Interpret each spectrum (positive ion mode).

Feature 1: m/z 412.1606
103.0392 393 C4H7O3+
285.1124 286 C17H17O4+
303.1236 250 C17H19O5+
313.1078 310 C18H17O5+ loss of CH9NO4
313.1438 227
331.1183 559 C18H19O6+ loss of CH7NO3
349.1321 346
359.1133 603 C19H19O7+ loss of 2 H2O + NH3
359.1506 240
377.1223 999
377.1620 335
394.1489 356 C19H24NO8+ loss of H2O
395.1352 791 C19H23O9+ loss of NH3
412.1591 379 C19H26NO9+ precursor
Annotation?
The ion is C19H26NO9+. (p = 0.99). Eluted at 4.1 min.

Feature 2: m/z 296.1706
87.0442 327 C4H7O2+
89.0598 407 C4H9O2+
103.0391 999 C4H7O3+
121.0649 93 C8H9O+
131.0704 269 C6H11O3+
133.0860 155 C6H13O3+
147.0653 125 C6H11O4+
163.0966 65 C7H15O4+
175.0967 150 C8H15O4+
177.1124 122 C8H17O4+
191.0916 102 C8H15O5+
251.1492 116 C11H23O6+ loss of CH3NO
269.1598 93 C11H25O7+ loss of HCN
279.1445 303 C12H23O7+ loss of NH3
Best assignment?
Tentatively 1,4,7,10,13,16-hexaoxacyclooctadecan-2-one, O=C1COCCOCCOCCOCCOCCO1 (C12H22O7, [M+NH4]+). (p = 0.65). Eluted at 4.1 min.
Structure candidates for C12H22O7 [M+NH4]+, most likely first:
1,4,7,10,13,16-hexaoxacyclooctadecan-2-one, O=C1COCCOCCOCCOCCOCCO1 (0.65)
something else (0.35)

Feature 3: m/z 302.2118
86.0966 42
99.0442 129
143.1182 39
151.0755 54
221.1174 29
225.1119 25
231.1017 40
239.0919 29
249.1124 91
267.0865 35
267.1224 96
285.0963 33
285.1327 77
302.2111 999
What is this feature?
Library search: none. No confident formula. Fragments with one fitting formula: 151.0755 C9H11O2+, 99.0442 C5H7O2+, 86.0966 C5H12N+. Possible markers: 86.0966 (leucine or isoleucine immonium). Eluted at 4.2 min.

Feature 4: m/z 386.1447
287.0914 342 C16H15O5+ loss of CH9NO4
287.1279 300
305.1022 584 C16H17O6+ loss of CH7NO3
305.1388 412
315.1231 285
323.1129 484 C16H19O7+ loss of CH5NO2
323.2521 648
333.0967 559 C17H17O7+ loss of 2 H2O + NH3
333.1339 653
341.2631 790
351.1077 999 C17H19O8+ loss of H2O + NH3
351.1448 810
369.1183 575 C17H21O9+ loss of NH3
369.1555 446
Annotation?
Likely formula C17H20O9 ([M+NH4]+, ion C17H24NO9+). (p = 0.88). Eluted at 4.2 min.

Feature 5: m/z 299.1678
81.0702 183 C6H9+
93.0701 153 C7H9+
95.0856 173 C7H11+
107.0856 150 C8H11+
119.0855 72 C9H11+
121.1013 96 C9H13+
123.1169 151 C9H15+
131.0163 101 C5H7O2S+
131.0857 74 C10H11+
143.0162 127 C6H7O2S+
163.0757 103 C10H11O2+
173.1327 232 C13H17+
282.1349 72
299.1678 999 C16H27O3S+ precursor
Which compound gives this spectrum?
Best ion formula, uncertain: C16H27O3S+. A better scan would help confirm this. (p = 0.74). Eluted at 4.2 min.

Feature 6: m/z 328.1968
89.0599 276 C4H9O2+
103.0755 68 C5H11O2+
117.0547 999 C5H9O3+
133.0861 161 C6H13O3+
161.0810 75 C7H13O4+
177.1125 60 C8H17O4+
247.0968 61
265.1077 76
293.1028 114
293.1392 59
310.1283 55
311.1132 97
311.1734 150
328.1937 102 C13H30NO8+ precursor
What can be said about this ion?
[M+NH4]+ of C13H26O8; a weak lead is COC(=O)COCCOCCOCCOCCOCCO or something close to it. (p = 0.52). Eluted at 4.2 min.
Structure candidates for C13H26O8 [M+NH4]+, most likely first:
COC(=O)COCCOCCOCCOCCOCCO (0.24)
something else (0.76)

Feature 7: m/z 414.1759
87.0443 289 C4H7O2+
315.1228 453 C18H19O5+ loss of CH9NO4
333.0971 399 C17H17O7+ loss of C2H11NO2
333.1339 612 C18H21O6+ loss of CH7NO3
343.1181 302 C19H19O6+ loss of H9NO3
351.1058 387
351.1472 315
361.0906 283
361.1291 725 C19H21O7+ loss of 2 H2O + NH3
379.1017 621
379.1405 999
397.1131 340
397.1567 562
414.1789 465 C19H28NO9+ precursor
Annotation?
Likely formula C19H24O9 ([M+NH4]+, ion C19H28NO9+). (p = 0.96). Eluted at 4.2 min.

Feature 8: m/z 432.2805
87.0442 54 C4H7O2+
89.0598 999 C4H9O2+ (piece *CCOCCO)
131.0703 25
133.0860 735 C6H13O3+ (piece *CCOCCOCCO)
177.1123 191 C8H17O4+ (piece *CCOCCOCCOCCO)
221.1386 33
327.2022 21
371.2277 26
415.2540 204 C18H39O10+ loss of NH3
Which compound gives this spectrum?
Likely Nonaethylene glycol, OCCOCCOCCOCCOCCOCCOCCOCCOCCO (C18H38O10, [M+NH4]+). Class: Organooxygen compounds. (p = 0.88). Eluted at 4.2 min.
Structure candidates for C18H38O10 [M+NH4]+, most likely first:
Nonaethylene glycol, OCCOCCOCCOCCOCCOCCOCCOCCOCCO (0.88)
something else (0.12)

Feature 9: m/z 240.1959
84.0810 180 C5H10N+
103.0755 126 C5H11O2+
147.1017 25
151.0391 9
180.0647 14
180.1014 19
194.1175 10
208.0607 17
208.0967 12
208.1694 7
222.1117 20
223.0961 10
223.1547 19
240.1960 999 C14H26NO2+ precursor
Annotation?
Best ion formula, uncertain: C14H26NO2+. (p = 0.75). Eluted at 4.2 min.
Structure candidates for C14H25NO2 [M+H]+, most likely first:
methyl 2-cyclohexyl-2-piperidin-2-ylacetate, COC(=O)C(C1CCCCC1)C1CCCCN1 (0.18)
something else (0.82)

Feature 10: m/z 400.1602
259.0979 242
273.1134 262 C16H17O4+
301.1085 403
301.1447 253
305.1033 293 C16H17O6+ loss of C2H9NO3
319.1189 596 C17H19O6+ loss of CH7NO3
319.1556 225
329.1025 218 C18H17O6+ loss of H9NO3
337.1302 429
347.1135 618 C18H19O7+ loss of 2 H2O + NH3
347.1504 388
365.1249 999
365.1618 377
383.1335 627 C18H23O9+ loss of NH3
What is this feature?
Likely formula C18H22O9 ([M+NH4]+, ion C18H26NO9+). (p = 0.98). Eluted at 4.3 min.

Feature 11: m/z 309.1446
120.0809 91 C8H10N+
136.0761 111 C8H10NO+
147.1169 112 C11H15+
150.0782 151 C8H10N2O+•
203.1058 92
218.1178 316 C13H16NO2+ loss of C2H5NO3
246.1127 522 C14H16NO3+ loss of CH5NO2
249.1252 182
264.1237 97 C14H18NO4+ loss of CH3NO
274.1076 144 C15H16NO4+ loss of H2O + NH3
277.1197 250
291.1344 303 C15H19N2O4+ loss of H2O
292.1171 559
309.1459 999 C15H21N2O5+ precursor
What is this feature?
The ion is C15H21N2O5+. (p = 0.99). Eluted at 4.3 min.

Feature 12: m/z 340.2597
88.0395 98 C3H6NO2+
96.0808 183 C6H10N+
114.0915 168 C6H12NO+
209.1652 442 C12H21N2O+
227.1756 214 C12H23N2O2+
280.1548 188
305.1033 153
305.1394 132
308.1134 112
322.1297 168
322.2491 999 C18H32N3O2+ loss of H2O
323.1186 157
323.1540 145
340.2594 765 C18H34N3O3+ precursor
Best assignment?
Tentatively O=C1CCCCCNC(=O)CCCCCNC(=O)CCCCCN1 (C18H33N3O3, [M+H]+). Class: Lactams. (p = 0.65). Eluted at 4.3 min.
Structure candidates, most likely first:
O=C1CCCCCNC(=O)CCCCCNC(=O)CCCCCN1 as [M+H]+ (0.65)
6-[6-(6-aminohexanoylamino)hexanoylamino]hexanoic acid, NCCCCCC(=O)NCCCCCC(=O)NCCCCCC(=O)O as [M+H-H2O]+ (0.03)
something else (0.32)

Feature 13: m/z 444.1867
285.1126 348 C17H17O4+
317.1019 430 C17H17O6+
331.1187 423 C18H19O6+
335.1131 342 C17H19O7+
345.1335 613 C19H21O6+ loss of CH9NO4
349.1284 385 C18H21O7+ loss of C2H9NO3
363.1077 742 C18H19O8+ loss of C2H11NO2
363.1446 551 C19H23O7+ loss of CH7NO3
373.1280 421 C20H21O7+ loss of H9NO3
381.1148 599
391.1004 571
391.1423 978
409.1129 999
409.1513 826
What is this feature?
The ion is C20H30NO10+. (p = 0.99). Eluted at 4.4 min.

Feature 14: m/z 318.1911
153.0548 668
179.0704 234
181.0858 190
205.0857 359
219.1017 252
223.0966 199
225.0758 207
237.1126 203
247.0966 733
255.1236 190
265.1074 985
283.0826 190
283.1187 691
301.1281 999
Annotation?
Likely calcium adduct ion: CaC10H31N4O3Na+. (p = 0.60). Eluted at 4.4 min.

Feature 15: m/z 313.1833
81.0701 158 C6H9+
95.0856 141 C7H11+
97.0107 201 C5H5S+
111.0264 242 C6H7S+
113.0420 183 C6H9S+
123.1168 146 C9H15+
131.0855 145 C10H11+
141.0370 350 C7H9OS+
145.1014 193 C11H13+
157.0320 236 C7H9O2S+
159.0475 197 C7H11O2S+
295.1733 378 C17H27O2S+ loss of H2O
296.1145 151
313.1834 999 C17H29O3S+ precursor
What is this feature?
Best ion formula, uncertain: C17H29O3S+. A better scan would help confirm this. (p = 0.83). Eluted at 4.4 min.

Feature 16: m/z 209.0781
93.0700 94 C7H9+
99.0443 71 C5H7O2+
107.0856 87 C8H11+
121.0649 103 C8H9O+ loss of CH5NaO3
121.1013 70
135.0806 86 C9H11O+ loss of H3NaO3
149.0603 88 C9H9O2+ loss of H5NaO2
149.0965 136
151.0760 79 C9H11O2+ loss of H3NaO2
163.0756 85
163.1112 65
167.1064 64
191.1040 76
209.0785 999 C9H14NaO4+ precursor
What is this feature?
Best ion formula, uncertain: C9H14NaO4+. This ion alone may not settle the call. (p = 0.79). Eluted at 4.4 min.

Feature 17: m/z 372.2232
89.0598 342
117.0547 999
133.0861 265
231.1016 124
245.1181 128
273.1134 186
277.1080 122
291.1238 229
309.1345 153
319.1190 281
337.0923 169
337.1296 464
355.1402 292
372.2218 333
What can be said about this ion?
The ion is C15H34NO9+. A better scan would help confirm this. Some main peaks are unassigned, so the spectrum may be mixed. Eluted at 4.5 min.

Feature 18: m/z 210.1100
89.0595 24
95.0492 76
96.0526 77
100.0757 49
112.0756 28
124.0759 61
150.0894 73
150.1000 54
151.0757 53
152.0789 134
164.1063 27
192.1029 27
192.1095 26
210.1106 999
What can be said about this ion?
The ion is C9H17NNaO3+. This ion alone may not settle the call. Eluted at 4.5 min.

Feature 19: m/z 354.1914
94.0653 163 C6H8N+
95.0857 104 C7H11+
102.0551 165 C4H8NO2+
143.0704 160 C7H11O3+
154.0864 96 C8H12NO2+
273.1120 80 C16H17O4+ loss of C2H11NO2
280.1544 70 C15H22NO4+ loss of C3H6O2
294.1702 995 C16H24NO4+ loss of C2H4O2
319.1190 166
319.1548 89 C18H23O5+ loss of H2O + NH3
336.1084 69
336.1451 101
337.1318 215
354.1919 999 C18H28NO6+ precursor
Identity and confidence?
Best ion formula, uncertain: C18H28NO6+. (p = 0.76). Eluted at 4.5 min.

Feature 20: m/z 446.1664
86.0966 512
89.0598 351 C4H9O2+
259.0969 372
305.1019 361 C16H17O6+
319.1181 394 C17H19O6+
333.0970 503 C17H17O7+
347.1125 505 C18H19O7+ loss of CH9NO4
351.1084 448 C17H19O8+ loss of C2H9NO3
365.1228 657 C18H21O8+ loss of CH7NO3
379.0984 426
383.1340 466 C18H23O9+ loss of CH5NO2
393.1123 702
393.1639 535 C16H27NO10+•
411.1252 999
Identity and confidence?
The ion is C19H28NO11+. A better scan would help confirm this. (p = 0.93). Eluted at 4.5 min.

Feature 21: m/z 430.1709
271.0969 276 C16H15O4+
289.1072 309 C16H17O5+
303.1230 273 C17H19O5+
317.1024 317 C17H17O6+
331.1180 494 C18H19O6+ loss of CH9NO4
335.1130 368 C17H19O7+ loss of C2H9NO3
349.1287 622 C18H21O7+ loss of CH7NO3
359.1111 285
363.1084 268 C18H19O8+ loss of CH9NO2
367.1404 369
377.1233 737 C19H21O8+ loss of 2 H2O + NH3
377.1613 254
395.1329 999
413.1429 400
Annotation?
Likely formula C19H24O10 ([M+NH4]+, ion C19H28NO10+). (p = 0.95). Eluted at 4.5 min.

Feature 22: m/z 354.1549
273.1127 452 C16H17O4+ loss of CH7NO3
276.1244 219
291.1237 317 C16H19O5+ loss of CH5NO2
294.1703 290
301.1075 258 C17H17O5+ loss of 2 H2O + NH3
301.1439 266
319.1189 779 C17H19O6+ loss of H2O + NH3
319.1547 399
322.1293 296 C16H20NO6+ loss of CH4O
336.1089 305
336.1458 535
337.1307 999
337.1668 452
354.1558 704 C17H24NO7+ precursor
Annotation?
The ion is C17H24NO7+. (p = 1.00). Eluted at 4.6 min.

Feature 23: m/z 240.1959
86.0602 117 C4H8NO+
87.0442 280 C4H7O2+
98.0601 61 C5H8NO+
104.0707 972 C4H10NO2+
116.0708 109 C5H10NO2+
170.1177 113 C9H16NO2+ loss of C5H10
172.1334 552 C9H18NO2+ loss of C5H8
180.1010 84
182.0810 42
204.1246 47
208.0970 61
222.1128 74
223.0960 38
240.1959 999 C14H26NO2+ precursor
Which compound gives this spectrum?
Likely formula C14H25NO2 ([M+H]+, ion C14H26NO2+). (p = 0.90). Eluted at 4.6 min.
Structure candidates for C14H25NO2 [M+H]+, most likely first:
CC(C)=CCN(CC=C(C)C)CCCC(=O)O (in silico) (0.11)
something else (0.89)

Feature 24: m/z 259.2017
86.0966 999 C5H12N+
135.0807 28
146.1177 493 C7H16NO2+
149.0601 24
163.0757 37
167.0705 27
181.0860 48
195.1018 27
199.1806 35
209.0808 27
224.1012 24
241.1070 25
242.1476 22
259.2014 65 C13H27N2O3+ precursor
Annotation?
Likely Leu-leu-ome, COC(=O)C(CC(C)C)NC(=O)C(N)CC(C)C or a close isomer (C13H26N2O3, [M+H]+). Class: Carboxylic acids and derivatives. (p = 0.75). Eluted at 4.6 min.
Structure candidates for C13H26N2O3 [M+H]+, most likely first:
Leu-leu-ome, COC(=O)C(CC(C)C)NC(=O)C(N)CC(C)C (0.50)
something else (0.50)

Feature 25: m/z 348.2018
101.0598 74 C5H9O2+
109.0649 339 C7H9O+
111.0441 58 C6H7O2+
123.0805 105 C8H11O+
155.1067 63 C9H15O2+
169.0861 999 C9H13O3+
172.1332 109 C9H18NO2+
173.1178 68 C9H17O3+
267.1228 59 C14H19O5+ loss of C2H11NO2
272.2011 87
295.1180 79
302.2111 71
313.1279 100
313.1651 63 C16H25O6+ loss of H2O + NH3
Which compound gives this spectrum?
Likely formula C16H26O7 ([M+NH4]+, ion C16H30NO7+). (p = 0.84). Eluted at 4.6 min.

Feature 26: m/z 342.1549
215.1068 219 C14H15O2+
219.1018 225 C13H15O3+
233.1169 222 C14H17O3+
243.1022 220 C15H15O3+ loss of CH9NO4
247.0963 282 C14H15O4+ loss of C2H9NO3
261.1126 495 C15H17O4+ loss of CH7NO3
279.1234 500 C15H19O5+ loss of CH5NO2
289.1075 396 C16H17O5+ loss of 2 H2O + NH3
289.1438 216
307.1184 897 C16H19O6+ loss of H2O + NH3
307.1544 285
324.1456 237
325.1275 999
342.1577 292 C16H24NO7+ precursor
Which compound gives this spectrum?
Likely formula C16H20O7 ([M+NH4]+, ion C16H24NO7+). (p = 0.96). Eluted at 4.7 min.

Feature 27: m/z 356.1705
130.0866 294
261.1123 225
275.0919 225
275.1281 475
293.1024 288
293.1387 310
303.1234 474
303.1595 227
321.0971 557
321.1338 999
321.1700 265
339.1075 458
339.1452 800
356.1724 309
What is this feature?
Likely calcium adduct ion: CaC13H32O8+. (p = 0.91). Eluted at 4.7 min.

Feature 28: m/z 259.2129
107.0855 106 C8H11+
114.0664 778 C4H8N3O+
114.1278 231 C7H16N+
135.0806 174 C9H11O+
153.0914 112
163.0756 189
167.0705 115
168.1385 999 C10H18NO+ loss of C2H9N3O
181.0863 208
200.1649 308 C11H22NO2+ loss of CH5N3
209.0816 160
210.1603 371 C11H20N3O+ loss of CH7NO
223.0970 142
259.2127 933 C12H27N4O2+ precursor
Annotation?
Likely formula C12H26N4O2 ([M+H]+, ion C12H27N4O2+). (p = 0.78). Eluted at 4.8 min.

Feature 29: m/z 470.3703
96.0809 56 C6H10N+
113.1074 29
114.0914 139 C6H12NO+
209.1651 192 C12H21N2O+
226.1916 56 C12H24N3O+
227.1756 28
228.1599 50 C12H22NO3+
322.2492 239 C18H32N3O2+
340.2602 34
435.3334 488 C24H43N4O3+ loss of H2O + NH3
453.3439 999 C24H45N4O4+ loss of NH3
What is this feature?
Tentatively O=C1CCCCCNC(=O)CCCCCNC(=O)CCCCCNC(=O)CCCCCN1 (C24H44N4O4, [M+NH4]+). Class: Lactams. (p = 0.63). Eluted at 4.8 min.
Structure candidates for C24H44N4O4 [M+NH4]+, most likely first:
O=C1CCCCCNC(=O)CCCCCNC(=O)CCCCCNC(=O)CCCCCN1 (0.63)
something else (0.37)

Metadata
Source given for the study: environmental samples
Study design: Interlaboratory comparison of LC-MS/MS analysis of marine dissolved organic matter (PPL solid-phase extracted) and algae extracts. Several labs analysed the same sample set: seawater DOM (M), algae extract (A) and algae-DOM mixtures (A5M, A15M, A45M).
Material: algae extract 5% in marine DOM
Extract: PPL solid-phase extraction
Method: laboratory 1
Dataset: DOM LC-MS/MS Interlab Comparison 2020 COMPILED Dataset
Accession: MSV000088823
